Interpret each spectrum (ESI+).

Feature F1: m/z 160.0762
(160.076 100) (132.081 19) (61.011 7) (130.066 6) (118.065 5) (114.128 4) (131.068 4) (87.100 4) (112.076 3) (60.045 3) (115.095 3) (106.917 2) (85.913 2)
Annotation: Assigned ions: 132.081 C9H10N+, 130.066 C9H8N+. C10H10NO+; most likely C10H9NO as [M+H]+. No structure assigned. CE 50.

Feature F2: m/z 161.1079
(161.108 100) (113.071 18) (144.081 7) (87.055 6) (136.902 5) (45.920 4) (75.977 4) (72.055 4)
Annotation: Tentative composition C10H13N2+. CE 20.

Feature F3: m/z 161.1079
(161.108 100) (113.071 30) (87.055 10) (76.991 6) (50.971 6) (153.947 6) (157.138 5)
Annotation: Tentative composition C10H13N2+. This scan alone may not settle the call. CE 20.

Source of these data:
Organism or sample type: Bacteroides uniformis
MS platform: Thermo Orbitrap Exploris 480
Strain: strain G7
Medium: tryptic soy broth
Material: culture supernatant
This injection: chromatography: Reversed phase; CORTECS UPLC T3 (50 x 2.1mm, 1.6um); condition: Control
Dataset: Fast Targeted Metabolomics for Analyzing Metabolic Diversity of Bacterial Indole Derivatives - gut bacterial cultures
